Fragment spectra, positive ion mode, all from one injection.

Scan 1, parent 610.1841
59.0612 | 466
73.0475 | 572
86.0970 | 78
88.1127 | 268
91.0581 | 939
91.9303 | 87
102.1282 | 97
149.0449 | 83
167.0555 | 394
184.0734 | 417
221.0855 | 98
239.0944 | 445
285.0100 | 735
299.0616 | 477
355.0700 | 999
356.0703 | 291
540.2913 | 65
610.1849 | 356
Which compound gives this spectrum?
Likely siloxane background ion. Confidence 0.95. Eluted at 222 s.

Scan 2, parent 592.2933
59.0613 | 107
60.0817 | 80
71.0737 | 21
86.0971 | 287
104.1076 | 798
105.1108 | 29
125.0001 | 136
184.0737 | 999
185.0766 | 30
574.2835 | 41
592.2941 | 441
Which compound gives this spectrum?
By mass alone: 104.1076 C5H14NO+, 86.0971 C5H12N+, 60.0817 C3H10N+, 59.0613 C2H7N2+. Formula: undetermined. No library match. Eluted at 223 s.

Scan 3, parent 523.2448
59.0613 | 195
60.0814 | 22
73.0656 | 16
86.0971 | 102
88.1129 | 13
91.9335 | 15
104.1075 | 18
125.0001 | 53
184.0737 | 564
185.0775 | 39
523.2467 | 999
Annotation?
By mass alone: 86.0971 C5H12N+, 59.0613 C2H7N2+. Formula: undetermined. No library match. Eluted at 224 s.

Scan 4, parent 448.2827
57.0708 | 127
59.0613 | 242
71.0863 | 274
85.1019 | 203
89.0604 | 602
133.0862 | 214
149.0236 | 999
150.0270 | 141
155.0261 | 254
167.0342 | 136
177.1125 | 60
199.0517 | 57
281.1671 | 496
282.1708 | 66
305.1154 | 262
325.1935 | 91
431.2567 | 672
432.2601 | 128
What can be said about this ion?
Precursor loses NH3 to 431.2567. By mass alone: 89.0604 C4H9O2+, 85.1019 C6H13+, 71.0863 C5H11+, 59.0613 C2H7N2+, 57.0708 C4H9+. Formula: undetermined. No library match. Eluted at 224 s.

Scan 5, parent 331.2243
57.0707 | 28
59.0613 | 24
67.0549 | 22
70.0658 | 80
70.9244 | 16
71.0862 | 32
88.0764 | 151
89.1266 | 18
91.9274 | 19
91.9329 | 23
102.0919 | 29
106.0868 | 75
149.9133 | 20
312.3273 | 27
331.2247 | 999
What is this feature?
Tentative composition C16H31N2O5+. This spectrum alone may not be enough to confirm it. Confidence 0.60. Eluted at 225 s.
Assigned peaks: 331.2247 C16H31N2O5+ (precursor); 106.0868 C4H12NO2+; 102.0919 C5H12NO+; 88.0764 C4H10NO+; 71.0862 C5H11+; 70.0658 C4H8N+; 67.0549 C5H7+; 59.0613 C2H7N2+; 57.0707 C4H9+
Possible structures for C16H30N2O5 [M+H]+ (probability): CCCCCCCCCC(O)CC(=O)NCC(=O)NCC(=O)O (in silico): 11%; not listed: 89%

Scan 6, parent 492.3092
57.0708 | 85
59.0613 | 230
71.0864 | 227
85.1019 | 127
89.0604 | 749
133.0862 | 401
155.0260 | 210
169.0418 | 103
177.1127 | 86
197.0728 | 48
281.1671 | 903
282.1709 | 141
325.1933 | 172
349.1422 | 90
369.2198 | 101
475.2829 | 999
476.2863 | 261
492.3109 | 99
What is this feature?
Precursor loses NH3 to 475.2829. By mass alone: 89.0604 C4H9O2+, 85.1019 C6H13+, 71.0864 C5H11+, 59.0613 C2H7N2+, 57.0708 C4H9+. Formula candidates: C23H46N3O6S+ (score 0.21, explains 94%). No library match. Eluted at 226 s.

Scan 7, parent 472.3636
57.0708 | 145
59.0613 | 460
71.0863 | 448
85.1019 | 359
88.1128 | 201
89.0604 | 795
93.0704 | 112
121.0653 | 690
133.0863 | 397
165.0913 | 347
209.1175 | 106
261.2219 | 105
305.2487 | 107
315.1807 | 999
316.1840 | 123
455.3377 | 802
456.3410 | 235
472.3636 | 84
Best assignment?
Tentative composition C26H50NO6+. Confidence 0.74. Eluted at 226 s.
Assigned peaks: 472.3636 C26H50NO6+ (precursor); 455.3377 C26H47O6+ (loss of NH3); 315.1807 C16H27O6+ (loss of C10H23N); 209.1175 C12H17O3+; 165.0913 C10H13O2+; 121.0653 C8H9O+; 93.0704 C7H9+; 85.1019 C6H13+; 71.0863 C5H11+; 57.0708 C4H9+

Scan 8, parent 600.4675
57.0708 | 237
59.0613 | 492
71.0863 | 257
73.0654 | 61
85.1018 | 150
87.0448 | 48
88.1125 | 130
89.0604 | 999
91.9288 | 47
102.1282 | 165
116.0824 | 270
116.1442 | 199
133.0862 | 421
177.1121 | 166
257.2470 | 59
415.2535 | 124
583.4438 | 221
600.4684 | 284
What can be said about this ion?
Likely Polidocanol, CCCCCCCCCCCCOCCOCCOCCOCCOCCOCCOCCOCCOCCO or a close isomer (C30H62O10, [M+NH4]+). Likely class: Organooxygen compounds. Confidence 0.80. Eluted at 226 s.
Assigned peaks: 600.4684 C30H66NO10+ (precursor); 583.4438 C30H63O10+ (loss of NH3); 415.2535 C18H39O10+ (loss of C12H27N); 257.2470 C16H33O2+; 177.1121 C8H17O4+; 133.0862 C6H13O3+; 89.0604 C4H9O2+; 87.0448 C4H7O2+; 85.1018 C6H13+; 73.0654 C4H9O+; 71.0863 C5H11+; 57.0708 C4H9+
Possible structures for C30H62O10 [M+NH4]+ (probability): Polidocanol, CCCCCCCCCCCCOCCOCCOCCOCCOCCOCCOCCOCCOCCO: 80%; not listed: 20%

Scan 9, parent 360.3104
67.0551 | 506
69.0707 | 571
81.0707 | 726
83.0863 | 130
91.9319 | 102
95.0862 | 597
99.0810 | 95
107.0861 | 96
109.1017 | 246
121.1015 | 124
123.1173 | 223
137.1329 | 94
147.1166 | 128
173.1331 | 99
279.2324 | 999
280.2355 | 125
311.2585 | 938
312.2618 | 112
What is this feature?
Tentative composition C20H42NO4+. Confidence 0.56. Eluted at 226 s.
Assigned peaks: 311.2585 C19H35O3+ (loss of CH7NO); 279.2324 C18H31O2+ (loss of C2H11NO2); 173.1331 C13H17+ (loss of C7H25NO4); 147.1166 C11H15+; 137.1329 C10H17+; 123.1173 C9H15+; 121.1015 C9H13+; 109.1017 C8H13+; 107.0861 C8H11+; 99.0810 C6H11O+; 95.0862 C7H11+; 83.0863 C6H11+; 81.0707 C6H9+; 69.0707 C5H9+; 67.0551 C5H7+

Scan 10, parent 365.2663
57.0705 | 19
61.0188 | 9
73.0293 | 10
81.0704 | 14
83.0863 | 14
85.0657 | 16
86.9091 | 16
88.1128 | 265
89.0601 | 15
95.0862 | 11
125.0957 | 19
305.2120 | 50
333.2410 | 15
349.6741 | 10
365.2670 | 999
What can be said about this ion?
By mass alone: 89.0601 C4H9O2+, 88.1128 C5H14N+, 85.0657 C5H9O+, 83.0863 C6H11+, 81.0704 C6H9+, 57.0705 C4H9+. Formula: undetermined. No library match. Eluted at 227 s.

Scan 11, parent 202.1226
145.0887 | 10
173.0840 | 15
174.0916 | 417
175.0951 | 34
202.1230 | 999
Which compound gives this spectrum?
Tentatively 6-ethoxy-2,4-dimethylquinoline, CCOc1ccc2nc(C)cc(C)c2c1 (C13H15NO, [M+H]+). Likely class: Quinolines and derivatives. Confidence 0.67. Eluted at 227 s.
Assigned peaks: 202.1230 C13H16NO+ (precursor); 174.0916 C11H12NO+ (loss of C2H4)
Possible structures for C13H15NO [M+H]+ (probability): 6-ethoxy-2,4-dimethylquinoline, CCOc1ccc2nc(C)cc(C)c2c1: 67%; not listed: 33%

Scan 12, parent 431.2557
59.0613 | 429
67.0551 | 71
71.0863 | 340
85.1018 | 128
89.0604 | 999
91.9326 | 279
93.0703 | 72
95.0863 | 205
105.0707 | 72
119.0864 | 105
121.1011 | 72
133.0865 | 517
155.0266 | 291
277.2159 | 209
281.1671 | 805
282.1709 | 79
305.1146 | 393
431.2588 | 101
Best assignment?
By mass alone: 121.1011 C9H13+, 119.0864 C9H11+, 105.0707 C8H9+, 95.0863 C7H11+, 93.0703 C7H9+, 89.0604 C4H9O2+, 85.1018 C6H13+, 71.0863 C5H11+, 67.0551 C5H7+, 59.0613 C2H7N2+. Formula: undetermined. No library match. Eluted at 228 s.

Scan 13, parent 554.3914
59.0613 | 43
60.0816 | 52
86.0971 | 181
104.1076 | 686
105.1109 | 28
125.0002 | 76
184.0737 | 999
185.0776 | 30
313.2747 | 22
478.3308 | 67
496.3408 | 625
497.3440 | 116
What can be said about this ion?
Ion C26H57N3O7P+, likely [M+NH4]+ of C26H53N2O7P; structure open. Confidence 0.72. Eluted at 228 s.
Assigned peaks: 496.3408 C24H51NO7P+ (loss of C2H6N2); 478.3308 C24H49NO6P+ (loss of C2H8N2O); 125.0002 C2H6O4P+; 104.1076 C5H14NO+; 86.0971 C5H12N+; 60.0816 C3H10N+; 59.0613 C2H7N2+

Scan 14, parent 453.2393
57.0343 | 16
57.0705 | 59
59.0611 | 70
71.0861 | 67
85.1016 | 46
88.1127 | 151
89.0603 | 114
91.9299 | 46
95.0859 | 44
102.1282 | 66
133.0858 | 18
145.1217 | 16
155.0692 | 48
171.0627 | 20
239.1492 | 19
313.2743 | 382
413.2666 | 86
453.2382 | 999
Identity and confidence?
By mass alone: 102.1282 C6H16N+, 95.0859 C7H11+, 89.0603 C4H9O2+, 88.1127 C5H14N+, 85.1016 C6H13+, 71.0861 C5H11+, 59.0611 C2H7N2+, 57.0705 C4H9+. Formula: undetermined. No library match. Eluted at 229 s.

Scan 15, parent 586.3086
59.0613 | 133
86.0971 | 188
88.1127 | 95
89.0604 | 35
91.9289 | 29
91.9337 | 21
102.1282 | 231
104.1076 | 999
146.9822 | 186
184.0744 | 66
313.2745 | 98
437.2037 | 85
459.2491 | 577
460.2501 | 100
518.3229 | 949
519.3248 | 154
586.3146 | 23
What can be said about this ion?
By mass alone: 104.1076 C5H14NO+, 102.1282 C6H16N+, 88.1127 C5H14N+, 86.0971 C5H12N+, 59.0613 C2H7N2+. Formula: undetermined. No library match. Eluted at 230 s.

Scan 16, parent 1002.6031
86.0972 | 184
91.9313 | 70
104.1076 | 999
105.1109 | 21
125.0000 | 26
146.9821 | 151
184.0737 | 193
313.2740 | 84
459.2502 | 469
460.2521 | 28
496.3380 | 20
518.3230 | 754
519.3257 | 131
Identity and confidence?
By mass alone: 104.1076 C5H14NO+, 86.0972 C5H12N+. Formula: undetermined. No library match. Eluted at 231 s.

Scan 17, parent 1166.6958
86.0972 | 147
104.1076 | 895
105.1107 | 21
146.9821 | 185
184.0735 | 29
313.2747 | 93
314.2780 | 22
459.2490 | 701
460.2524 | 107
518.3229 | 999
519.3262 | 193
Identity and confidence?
By mass alone: 104.1076 C5H14NO+, 86.0972 C5H12N+. Formula: undetermined. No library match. Eluted at 232 s.

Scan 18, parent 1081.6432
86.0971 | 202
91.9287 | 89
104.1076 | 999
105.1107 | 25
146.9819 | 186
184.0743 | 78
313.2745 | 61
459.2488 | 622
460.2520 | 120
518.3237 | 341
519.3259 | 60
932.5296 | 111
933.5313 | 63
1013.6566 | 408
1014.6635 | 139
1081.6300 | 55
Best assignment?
By mass alone: 104.1076 C5H14NO+, 86.0971 C5H12N+. Formula: undetermined. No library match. Eluted at 232 s.

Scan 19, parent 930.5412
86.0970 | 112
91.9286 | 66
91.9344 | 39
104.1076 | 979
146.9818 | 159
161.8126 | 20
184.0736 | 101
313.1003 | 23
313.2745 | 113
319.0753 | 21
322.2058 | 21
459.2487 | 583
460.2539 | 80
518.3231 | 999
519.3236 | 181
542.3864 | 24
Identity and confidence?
By mass alone: 104.1076 C5H14NO+, 86.0970 C5H12N+. Formula: undetermined. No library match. Eluted at 232 s.

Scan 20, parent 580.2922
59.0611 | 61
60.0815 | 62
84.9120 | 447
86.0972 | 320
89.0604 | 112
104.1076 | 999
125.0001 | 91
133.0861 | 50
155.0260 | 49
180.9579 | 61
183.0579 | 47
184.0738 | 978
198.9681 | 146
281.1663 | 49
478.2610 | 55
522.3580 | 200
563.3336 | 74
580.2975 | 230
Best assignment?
By mass alone: 104.1076 C5H14NO+, 89.0604 C4H9O2+, 86.0972 C5H12N+, 60.0815 C3H10N+, 59.0611 C2H7N2+. Formula: undetermined. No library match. Eluted at 232 s.

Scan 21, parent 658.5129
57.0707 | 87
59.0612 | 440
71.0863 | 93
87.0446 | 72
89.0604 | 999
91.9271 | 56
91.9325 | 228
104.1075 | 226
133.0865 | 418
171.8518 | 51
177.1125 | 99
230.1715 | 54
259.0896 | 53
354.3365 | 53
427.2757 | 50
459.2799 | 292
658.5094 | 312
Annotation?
Tentative composition C33H72NO11+. Likely class: Organooxygen compounds. Confidence 0.72. Eluted at 234 s.
Assigned peaks: 658.5094 C33H72NO11+ (precursor); 459.2799 C20H43O11+ (loss of C13H29N); 354.3365 C22H44NO2+; 177.1125 C8H17O4+; 133.0865 C6H13O3+; 89.0604 C4H9O2+; 87.0446 C4H7O2+; 71.0863 C5H11+; 57.0707 C4H9+

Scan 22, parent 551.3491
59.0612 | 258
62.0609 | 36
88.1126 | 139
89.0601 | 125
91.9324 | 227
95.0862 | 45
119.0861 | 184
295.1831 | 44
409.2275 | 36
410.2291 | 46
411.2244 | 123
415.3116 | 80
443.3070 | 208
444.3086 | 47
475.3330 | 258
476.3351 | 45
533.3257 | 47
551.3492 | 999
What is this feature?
By mass alone: 119.0861 C9H11+, 95.0862 C7H11+, 89.0601 C4H9O2+, 88.1126 C5H14N+, 62.0609 C2H8NO+, 59.0612 C2H7N2+. Formula: undetermined. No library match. Eluted at 235 s.

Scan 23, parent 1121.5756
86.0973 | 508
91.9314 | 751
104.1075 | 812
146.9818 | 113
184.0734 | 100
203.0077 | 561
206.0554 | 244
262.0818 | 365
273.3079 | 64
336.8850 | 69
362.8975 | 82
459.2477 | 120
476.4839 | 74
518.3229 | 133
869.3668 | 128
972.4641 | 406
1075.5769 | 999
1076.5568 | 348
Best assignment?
Precursor loses CH3NO to 1076.5568, CH2O2 to 1075.5769. By mass alone: 104.1075 C5H14NO+, 86.0973 C5H12N+. Formula: undetermined. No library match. Eluted at 235 s.

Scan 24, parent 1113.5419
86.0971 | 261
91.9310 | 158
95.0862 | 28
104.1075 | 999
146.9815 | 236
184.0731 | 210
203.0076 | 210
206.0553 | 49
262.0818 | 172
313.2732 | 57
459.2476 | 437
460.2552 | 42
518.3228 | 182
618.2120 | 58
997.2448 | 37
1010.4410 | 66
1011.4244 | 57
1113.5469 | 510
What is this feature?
By mass alone: 104.1075 C5H14NO+, 86.0971 C5H12N+. Formula: undetermined. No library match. Eluted at 235 s.

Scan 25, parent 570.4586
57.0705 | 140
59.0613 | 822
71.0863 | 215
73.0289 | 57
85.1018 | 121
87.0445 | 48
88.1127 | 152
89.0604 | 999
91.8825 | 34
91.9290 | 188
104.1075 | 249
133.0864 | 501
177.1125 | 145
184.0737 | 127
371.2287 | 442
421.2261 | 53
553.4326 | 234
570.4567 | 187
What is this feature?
Tentative composition C29H64NO9+. Confidence 0.61. Eluted at 236 s.
Assigned peaks: 570.4567 C29H64NO9+ (precursor); 553.4326 C29H61O9+ (loss of NH3); 371.2287 C16H35O9+ (loss of C13H29N); 177.1125 C8H17O4+; 133.0864 C6H13O3+; 89.0604 C4H9O2+; 87.0445 C4H7O2+; 85.1018 C6H13+; 73.0289 C3H5O2+; 71.0863 C5H11+; 57.0705 C4H9+

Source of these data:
Sample origin: Homo sapiens
MS platform: Q-Exactive
Preparation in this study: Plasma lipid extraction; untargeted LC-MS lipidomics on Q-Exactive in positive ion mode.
Sample metadata: method: positive mode LC-MS, Q-Exactive; clinical group: early-stage lung cancer; material: plasma
Project: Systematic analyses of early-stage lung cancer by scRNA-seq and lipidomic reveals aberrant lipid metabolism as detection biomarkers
